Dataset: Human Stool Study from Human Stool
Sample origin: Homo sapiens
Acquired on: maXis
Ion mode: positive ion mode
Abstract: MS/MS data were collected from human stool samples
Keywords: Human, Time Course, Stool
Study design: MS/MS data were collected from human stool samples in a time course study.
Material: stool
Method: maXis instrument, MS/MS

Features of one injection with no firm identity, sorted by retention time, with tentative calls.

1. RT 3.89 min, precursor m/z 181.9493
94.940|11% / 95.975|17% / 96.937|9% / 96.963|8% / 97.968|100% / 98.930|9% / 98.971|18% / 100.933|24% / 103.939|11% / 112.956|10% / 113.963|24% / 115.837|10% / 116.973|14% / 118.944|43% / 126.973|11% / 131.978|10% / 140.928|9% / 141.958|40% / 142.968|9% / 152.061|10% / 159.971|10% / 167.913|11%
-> Reads as inorganic or metal-containing ion.

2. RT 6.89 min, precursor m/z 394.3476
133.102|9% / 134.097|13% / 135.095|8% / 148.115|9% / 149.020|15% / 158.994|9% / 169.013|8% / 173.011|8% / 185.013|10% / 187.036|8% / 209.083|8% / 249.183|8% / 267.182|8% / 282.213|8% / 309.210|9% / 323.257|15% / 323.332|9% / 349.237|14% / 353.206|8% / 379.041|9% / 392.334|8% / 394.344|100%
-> Tentative composition C28H44N+. This scan alone may not settle the call.

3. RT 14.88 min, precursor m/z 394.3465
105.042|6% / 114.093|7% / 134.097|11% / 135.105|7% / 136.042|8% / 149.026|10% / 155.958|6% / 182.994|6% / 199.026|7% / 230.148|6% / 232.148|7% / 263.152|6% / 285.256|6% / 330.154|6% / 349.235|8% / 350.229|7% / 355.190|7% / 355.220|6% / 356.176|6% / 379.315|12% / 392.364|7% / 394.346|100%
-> Tentative composition C28H44N+. This scan alone may not settle the call.

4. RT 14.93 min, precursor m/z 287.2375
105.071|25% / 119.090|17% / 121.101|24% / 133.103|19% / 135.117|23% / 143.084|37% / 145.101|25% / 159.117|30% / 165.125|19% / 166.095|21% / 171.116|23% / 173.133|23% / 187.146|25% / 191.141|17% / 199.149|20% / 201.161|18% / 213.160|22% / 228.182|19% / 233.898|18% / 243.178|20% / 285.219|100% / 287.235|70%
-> The ion is C20H31O+.

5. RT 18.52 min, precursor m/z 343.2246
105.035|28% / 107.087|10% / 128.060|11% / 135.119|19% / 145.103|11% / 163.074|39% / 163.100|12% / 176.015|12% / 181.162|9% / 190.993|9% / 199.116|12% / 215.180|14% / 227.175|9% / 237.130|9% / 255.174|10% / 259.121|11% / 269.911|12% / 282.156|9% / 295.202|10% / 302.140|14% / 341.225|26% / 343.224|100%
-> Fragments with one fitting formula: 135.119 C10H15+, 107.087 C8H11+.

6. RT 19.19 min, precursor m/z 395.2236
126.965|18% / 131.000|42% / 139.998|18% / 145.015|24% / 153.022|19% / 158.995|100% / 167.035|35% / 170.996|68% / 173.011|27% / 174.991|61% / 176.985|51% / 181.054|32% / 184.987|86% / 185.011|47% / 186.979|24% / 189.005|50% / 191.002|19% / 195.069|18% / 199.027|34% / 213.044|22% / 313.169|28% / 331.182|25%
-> Unknown.

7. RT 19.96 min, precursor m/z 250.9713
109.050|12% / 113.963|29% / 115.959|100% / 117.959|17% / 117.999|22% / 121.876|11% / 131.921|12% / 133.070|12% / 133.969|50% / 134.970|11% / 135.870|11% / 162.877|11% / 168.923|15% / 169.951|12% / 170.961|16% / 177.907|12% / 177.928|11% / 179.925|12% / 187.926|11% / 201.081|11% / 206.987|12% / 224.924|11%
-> Ranked ion formulas (unconfirmed): C3H9O9P2+ 0.15.
